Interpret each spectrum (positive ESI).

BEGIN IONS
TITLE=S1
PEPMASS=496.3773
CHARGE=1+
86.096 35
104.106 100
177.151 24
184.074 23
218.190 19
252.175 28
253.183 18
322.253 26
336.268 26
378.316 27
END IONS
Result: Likely the lipid LPC O-17:0 (C25H54NO6P, [M+H]+). Estimated probability 0.80. RT = 4.4 min.
Assigned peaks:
m/z 86.096 C5H12N+
m/z 104.106 C5H14NO+
m/z 177.151 C12H19N+•
m/z 218.190 C15H24N+
m/z 336.268 C17H39NO3P+ loss of C8H16O3

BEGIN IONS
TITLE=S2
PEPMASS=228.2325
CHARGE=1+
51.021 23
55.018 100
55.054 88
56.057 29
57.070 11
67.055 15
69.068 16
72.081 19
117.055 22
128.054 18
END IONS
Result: Ion C14H30NO+, likely [M+H]+ of C14H29NO; structure open. Estimated probability 0.87. RT = 4.1 min.
Candidates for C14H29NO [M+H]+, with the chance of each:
25% Tetradecanamide, CCCCCCCCCCCCCC(N)=O
75% other
Assigned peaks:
m/z 55.018 C3H3O+ loss of C11H27N
m/z 55.054 C4H7+ loss of C10H23NO
m/z 57.070 C4H9+ loss of C10H21NO
m/z 72.081 C4H10N+ loss of C10H20O

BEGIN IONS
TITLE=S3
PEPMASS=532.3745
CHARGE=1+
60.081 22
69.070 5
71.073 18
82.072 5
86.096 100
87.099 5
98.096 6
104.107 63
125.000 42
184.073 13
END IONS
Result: Likely the lipid LPC O-18:0 (C26H56NO6P, [M+Na]+). Estimated probability 0.72. RT = 5.1 min.
Assigned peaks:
m/z 60.081 C3H10N+
m/z 69.070 C5H9+
m/z 86.096 C5H12N+
m/z 98.096 C6H12N+
m/z 104.107 C5H14NO+

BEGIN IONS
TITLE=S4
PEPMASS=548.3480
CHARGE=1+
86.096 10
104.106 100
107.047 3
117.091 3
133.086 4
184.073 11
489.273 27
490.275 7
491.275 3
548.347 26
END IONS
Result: Losses from the precursor: C3H9N to 489.273. Small ions: 104.106 C5H14NO+, 86.096 C5H12N+. No formula scored well. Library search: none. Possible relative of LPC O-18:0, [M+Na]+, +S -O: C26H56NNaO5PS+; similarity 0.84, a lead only. RT = 4.4 min

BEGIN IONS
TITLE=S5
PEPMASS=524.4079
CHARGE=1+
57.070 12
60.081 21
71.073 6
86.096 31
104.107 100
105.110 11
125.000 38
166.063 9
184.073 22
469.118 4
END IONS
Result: Ion C27H59NO6P+, likely [M+H]+ of C27H58NO6P; structure open. Likely class: Glycerophospholipids. Estimated probability 0.85. RT = 5.1 min.
Assigned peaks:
m/z 57.070 C4H9+
m/z 60.081 C3H10N+
m/z 86.096 C5H12N+
m/z 104.107 C5H14NO+
m/z 125.000 C2H6O4P+
m/z 166.063 C5H13NO3P+

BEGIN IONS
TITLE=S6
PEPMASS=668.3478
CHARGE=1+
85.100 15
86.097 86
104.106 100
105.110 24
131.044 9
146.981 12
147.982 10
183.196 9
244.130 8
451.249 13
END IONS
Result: Small ions: 86.097 C5H12N+. No formula scored well. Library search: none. RT = 4.4 min

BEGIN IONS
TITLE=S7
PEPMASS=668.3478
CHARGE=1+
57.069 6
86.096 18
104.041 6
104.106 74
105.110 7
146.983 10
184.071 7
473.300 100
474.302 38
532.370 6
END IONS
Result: Small ions: 104.106 C5H14NO+, 86.096 C5H12N+. No formula scored well. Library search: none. RT = 4.4 min

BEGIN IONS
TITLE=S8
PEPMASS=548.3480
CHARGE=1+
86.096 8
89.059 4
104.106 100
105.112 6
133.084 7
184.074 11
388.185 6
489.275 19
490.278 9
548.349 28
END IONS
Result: Best ion formula, uncertain: C26H56KNO6P+. Another ion of the same compound would help confirm this. Estimated probability 0.61. RT = 4.8 min.
Assigned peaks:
m/z 86.096 C5H12N+
m/z 104.106 C5H14NO+
m/z 489.275 C23H47KO6P+ loss of C3H9N
m/z 548.349 precursor

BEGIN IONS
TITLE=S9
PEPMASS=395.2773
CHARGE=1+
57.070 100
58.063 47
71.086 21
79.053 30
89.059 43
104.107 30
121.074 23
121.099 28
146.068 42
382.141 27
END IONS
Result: Small ions: 104.107 C5H14NO+, 89.059 C4H9O2+, 71.086 C5H11+, 57.070 C4H9+. No formula scored well. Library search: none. RT = 4.2 min

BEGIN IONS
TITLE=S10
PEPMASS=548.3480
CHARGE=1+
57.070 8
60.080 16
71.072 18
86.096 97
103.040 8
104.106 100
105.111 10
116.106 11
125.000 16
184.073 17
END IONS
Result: A weak lead: PC O-18:0, C26H56NO6P, [M+K]+. Another ion of the same compound would help confirm this. Estimated probability 0.72. RT = 4.7 min.
Assigned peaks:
m/z 57.070 C4H9+
m/z 60.080 C3H10N+
m/z 86.096 C5H12N+
m/z 103.040 C4H7O3+
m/z 104.106 C5H14NO+
m/z 116.106 C6H14NO+

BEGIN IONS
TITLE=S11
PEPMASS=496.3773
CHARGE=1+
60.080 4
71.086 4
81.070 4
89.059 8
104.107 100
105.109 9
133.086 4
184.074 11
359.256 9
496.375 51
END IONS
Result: Likely the lipid LPC O-17:0 (C25H54NO6P, [M+H]+). Estimated probability 0.75. RT = 4.3 min.
Assigned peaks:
m/z 60.080 C3H10N+
m/z 71.086 C5H11+
m/z 81.070 C6H9+
m/z 104.107 C5H14NO+
m/z 496.375 precursor

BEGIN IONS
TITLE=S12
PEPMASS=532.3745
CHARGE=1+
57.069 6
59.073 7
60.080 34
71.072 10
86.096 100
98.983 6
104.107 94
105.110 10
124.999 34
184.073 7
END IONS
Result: Likely the lipid LPC O-18:0 (C26H56NO6P, [M+Na]+). Estimated probability 0.73. RT = 4.9 min.
Assigned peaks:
m/z 57.069 C4H9+
m/z 60.080 C3H10N+
m/z 86.096 C5H12N+
m/z 104.107 C5H14NO+

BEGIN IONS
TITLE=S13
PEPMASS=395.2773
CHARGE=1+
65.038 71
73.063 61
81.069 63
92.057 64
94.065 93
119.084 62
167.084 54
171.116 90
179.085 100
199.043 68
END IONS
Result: Small ions: 94.065 C6H8N+, 65.038 C5H5+. No formula scored well. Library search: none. RT = 4.1 min

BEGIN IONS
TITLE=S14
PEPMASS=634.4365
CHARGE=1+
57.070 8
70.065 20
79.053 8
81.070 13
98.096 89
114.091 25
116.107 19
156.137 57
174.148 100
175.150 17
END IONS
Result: Small ions: 116.107 C6H14NO+, 98.096 C6H12N+, 81.070 C6H9+, 79.053 C6H7+, 70.065 C4H8N+, 57.070 C4H9+. No formula scored well. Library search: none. RT = 4.4 min

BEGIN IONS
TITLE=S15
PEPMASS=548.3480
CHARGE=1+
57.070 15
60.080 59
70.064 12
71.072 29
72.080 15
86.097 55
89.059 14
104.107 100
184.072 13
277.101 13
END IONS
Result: A weak lead: PC O-18:0, C26H56NO6P, [M+K]+. Another ion of the same compound would help confirm this. Estimated probability 0.71. RT = 4.4 min.
Assigned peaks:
m/z 57.070 C4H9+
m/z 60.080 C3H10N+
m/z 72.080 C4H10N+
m/z 86.097 C5H12N+
m/z 104.107 C5H14NO+

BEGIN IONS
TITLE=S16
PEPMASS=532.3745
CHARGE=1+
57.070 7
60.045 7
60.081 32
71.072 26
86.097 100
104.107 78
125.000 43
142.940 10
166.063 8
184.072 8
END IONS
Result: Likely the lipid LPC O-18:0 (C26H56NO6P, [M+Na]+). Estimated probability 0.72. RT = 5.1 min.
Assigned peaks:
m/z 57.070 C4H9+
m/z 60.045 C2H6NO+
m/z 60.081 C3H10N+
m/z 86.097 C5H12N+
m/z 104.107 C5H14NO+

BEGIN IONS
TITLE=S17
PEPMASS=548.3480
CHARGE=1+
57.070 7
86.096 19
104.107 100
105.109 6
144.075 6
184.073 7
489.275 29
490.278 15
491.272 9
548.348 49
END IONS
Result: Best ion formula, uncertain: C26H56KNO6P+. Another ion of the same compound would help confirm this. Estimated probability 0.76. RT = 4.7 min.
Assigned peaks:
m/z 57.070 C4H9+
m/z 86.096 C5H12N+
m/z 104.107 C5H14NO+
m/z 489.275 C23H47KO6P+ loss of C3H9N
m/z 548.348 precursor

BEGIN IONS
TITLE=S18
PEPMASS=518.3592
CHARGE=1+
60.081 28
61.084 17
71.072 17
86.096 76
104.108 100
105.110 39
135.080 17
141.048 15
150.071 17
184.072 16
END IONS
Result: A weak lead: LPC O-17:0, C25H54NO6P, [M+Na]+. A better scan would help confirm this. Estimated probability 0.69. RT = 4.1 min.
Assigned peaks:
m/z 60.081 C3H10N+
m/z 86.096 C5H12N+
m/z 104.108 C5H14NO+
m/z 135.080 C9H11O+

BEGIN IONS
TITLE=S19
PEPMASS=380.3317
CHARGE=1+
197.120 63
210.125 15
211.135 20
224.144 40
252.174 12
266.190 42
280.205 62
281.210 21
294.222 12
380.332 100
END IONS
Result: Best ion formula, uncertain: C27H42N+. Estimated probability 0.65. RT = 4.3 min.
Assigned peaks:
m/z 197.120 C14H15N+•
m/z 211.135 C15H17N+•
m/z 224.144 C16H18N+ loss of C11H24
m/z 252.174 C18H22N+ loss of C9H20
m/z 266.190 C19H24N+ loss of C8H18
m/z 280.205 C20H26N+ loss of C7H16
m/z 294.222 C21H28N+ loss of C6H14
m/z 380.332 precursor

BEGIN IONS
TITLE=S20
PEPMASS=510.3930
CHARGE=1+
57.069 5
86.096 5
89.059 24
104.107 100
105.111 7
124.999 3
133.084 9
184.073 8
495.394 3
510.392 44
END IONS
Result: Ion C26H57NO6P+, likely [M+H]+ of C26H56NO6P; structure open. Likely class: Glycerophospholipids. Estimated probability 0.94. RT = 5.2 min.
Assigned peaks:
m/z 57.069 C4H9+
m/z 86.096 C5H12N+
m/z 104.107 C5H14NO+
m/z 510.392 precursor

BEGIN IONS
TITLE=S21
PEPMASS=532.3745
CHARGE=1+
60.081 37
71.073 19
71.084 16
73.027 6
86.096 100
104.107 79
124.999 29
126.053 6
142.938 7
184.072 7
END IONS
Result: Likely the lipid LPC O-18:0 (C26H56NO6P, [M+Na]+). Estimated probability 0.72. RT = 5.1 min.
Assigned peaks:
m/z 60.081 C3H10N+
m/z 86.096 C5H12N+
m/z 104.107 C5H14NO+
m/z 126.053 C4H9NNaO2+

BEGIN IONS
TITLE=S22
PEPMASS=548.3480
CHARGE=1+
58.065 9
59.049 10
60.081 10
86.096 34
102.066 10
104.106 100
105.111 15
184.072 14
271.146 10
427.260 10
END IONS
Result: Small ions: 104.106 C5H14NO+, 102.066 C3H8N3O+, 86.096 C5H12N+, 60.081 C3H10N+, 59.049 C3H7O+, 58.065 C3H8N+. No formula scored well. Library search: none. RT = 4.8 min

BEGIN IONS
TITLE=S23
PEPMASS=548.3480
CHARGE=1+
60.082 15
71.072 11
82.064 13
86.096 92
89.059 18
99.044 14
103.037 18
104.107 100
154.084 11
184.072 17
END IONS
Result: Best ion formula, uncertain: C26H56KNO6P+. Another ion of the same compound would help confirm this. Estimated probability 0.81. RT = 4.5 min.
Assigned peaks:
m/z 60.082 C3H10N+
m/z 82.064 C5H8N+
m/z 86.096 C5H12N+
m/z 99.044 C5H7O2+
m/z 104.107 C5H14NO+

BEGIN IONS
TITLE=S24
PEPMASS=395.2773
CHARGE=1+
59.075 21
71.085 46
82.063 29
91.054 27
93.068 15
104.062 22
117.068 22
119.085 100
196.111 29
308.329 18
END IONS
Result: Small ions: 119.085 C9H11+, 91.054 C7H7+, 71.085 C5H11+. No formula scored well. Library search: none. RT = 4.1 min

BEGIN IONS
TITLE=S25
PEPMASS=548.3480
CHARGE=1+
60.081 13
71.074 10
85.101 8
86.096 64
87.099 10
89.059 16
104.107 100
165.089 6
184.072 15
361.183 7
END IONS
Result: A weak lead: PC O-18:0, C26H56NO6P, [M+K]+. Another ion of the same compound would help confirm this. Estimated probability 0.60. RT = 4.4 min.
Assigned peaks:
m/z 60.081 C3H10N+
m/z 85.101 C6H13+
m/z 86.096 C5H12N+
m/z 104.107 C5H14NO+

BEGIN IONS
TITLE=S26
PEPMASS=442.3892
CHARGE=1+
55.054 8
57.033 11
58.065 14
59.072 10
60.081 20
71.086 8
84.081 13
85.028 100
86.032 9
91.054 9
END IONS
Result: Likely the lipid CAR 19:0 (C26H51NO4, [M+H]+). A better scan would help confirm this. Estimated probability 0.70. RT = 5.1 min.
Assigned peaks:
m/z 55.054 C4H7+
m/z 57.033 C3H5O+
m/z 58.065 C3H8N+
m/z 60.081 C3H10N+
m/z 71.086 C5H11+
m/z 84.081 C5H10N+
m/z 85.028 C4H5O2+
m/z 91.054 C7H7+

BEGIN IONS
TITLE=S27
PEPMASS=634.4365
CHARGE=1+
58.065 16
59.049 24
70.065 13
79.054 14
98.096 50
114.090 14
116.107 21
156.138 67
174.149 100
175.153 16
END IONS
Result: Small ions: 98.096 C6H12N+, 79.054 C6H7+, 70.065 C4H8N+, 59.049 C3H7O+, 58.065 C3H8N+. No formula scored well. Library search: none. RT = 4.4 min

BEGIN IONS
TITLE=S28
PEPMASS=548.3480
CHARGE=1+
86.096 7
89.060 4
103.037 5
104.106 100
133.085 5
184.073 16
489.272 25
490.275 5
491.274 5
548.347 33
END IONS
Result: Ion C26H56KNO6P+, likely [M+K]+ of C26H56NO6P; structure open. Another ion of the same compound would help confirm this. Estimated probability 0.72. RT = 4.8 min.
Assigned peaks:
m/z 86.096 C5H12N+
m/z 104.106 C5H14NO+
m/z 489.272 C23H47KO6P+ loss of C3H9N
m/z 548.347 precursor

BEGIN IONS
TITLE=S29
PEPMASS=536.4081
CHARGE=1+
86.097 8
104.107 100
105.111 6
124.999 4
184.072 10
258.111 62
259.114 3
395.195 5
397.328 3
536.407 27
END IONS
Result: Likely the lipid LPC O-20:1 (C28H58NO6P, [M+H]+). Estimated probability 0.79. RT = 4.7 min.
Assigned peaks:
m/z 86.097 C5H12N+
m/z 104.107 C5H14NO+
m/z 536.407 precursor

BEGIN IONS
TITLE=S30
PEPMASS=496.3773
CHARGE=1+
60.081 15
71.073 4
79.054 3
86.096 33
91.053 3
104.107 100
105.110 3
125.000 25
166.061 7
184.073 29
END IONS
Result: A weak lead: LPC O-17:0, C25H54NO6P, [M+H]+. Estimated probability 0.65. RT = 4.3 min.
Assigned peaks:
m/z 60.081 C3H10N+
m/z 86.096 C5H12N+
m/z 104.107 C5H14NO+
m/z 125.000 C2H6O4P+

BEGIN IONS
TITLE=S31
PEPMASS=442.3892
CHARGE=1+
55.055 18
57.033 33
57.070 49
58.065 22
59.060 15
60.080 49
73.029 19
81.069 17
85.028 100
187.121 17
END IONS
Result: Likely the lipid CAR 19:0 (C26H51NO4, [M+H]+). Estimated probability 0.75. RT = 5.1 min.
Assigned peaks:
m/z 55.055 C4H7+
m/z 57.033 C3H5O+
m/z 57.070 C4H9+
m/z 58.065 C3H8N+
m/z 60.080 C3H10N+
m/z 73.029 C3H5O2+
m/z 81.069 C6H9+
m/z 85.028 C4H5O2+

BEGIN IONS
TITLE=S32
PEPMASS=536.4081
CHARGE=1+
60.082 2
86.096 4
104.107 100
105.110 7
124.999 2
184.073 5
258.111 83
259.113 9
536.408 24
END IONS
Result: Likely the lipid LPC O-20:1 (C28H58NO6P, [M+H]+). Estimated probability 0.78. RT = 4.6 min.
Assigned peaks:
m/z 104.107 C5H14NO+
m/z 258.111 C8H21NO6P+
m/z 536.408 precursor

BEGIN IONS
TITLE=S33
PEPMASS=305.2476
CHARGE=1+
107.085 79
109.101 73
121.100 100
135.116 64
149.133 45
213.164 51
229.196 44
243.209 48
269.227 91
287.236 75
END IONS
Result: Ion formula C20H33O2+; adduct and structure open. Estimated probability 1.00. RT = 4.5 min.
Assigned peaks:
m/z 107.085 C8H11+ loss of C12H22O2
m/z 109.101 C8H13+ loss of C12H20O2
m/z 149.133 C11H17+ loss of C9H16O2
m/z 229.196 C17H25+ loss of C3H8O2
m/z 269.227 C20H29+ loss of 2 H2O
m/z 287.236 C20H31O+ loss of H2O

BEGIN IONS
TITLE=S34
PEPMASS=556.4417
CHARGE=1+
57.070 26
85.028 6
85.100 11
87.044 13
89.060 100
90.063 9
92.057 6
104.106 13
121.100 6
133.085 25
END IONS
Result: Ion C28H62NO9+, likely [M+NH4]+ of C28H58O9; structure open. A better scan would help confirm this. Estimated probability 0.93. RT = 4.4 min.
Candidates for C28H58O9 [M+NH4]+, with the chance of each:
45% Octaethylene glycol monododecyl ether, CCCCCCCCCCCCOCCOCCOCCOCCOCCOCCOCCOCCO
3% CCCCCCOCCOCCOCCOCCOCCOCCOCCOCCOCCCCCC
52% other
Assigned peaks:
m/z 57.070 C4H9+
m/z 85.028 C4H5O2+
m/z 85.100 C6H13+
m/z 87.044 C4H7O2+
m/z 89.060 C4H9O2+
m/z 121.100 C9H13+
m/z 133.085 C6H13O3+

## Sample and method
Sample origin: Tunicata
Acquired on: 6545 Q-TOF LC/MS
Preparation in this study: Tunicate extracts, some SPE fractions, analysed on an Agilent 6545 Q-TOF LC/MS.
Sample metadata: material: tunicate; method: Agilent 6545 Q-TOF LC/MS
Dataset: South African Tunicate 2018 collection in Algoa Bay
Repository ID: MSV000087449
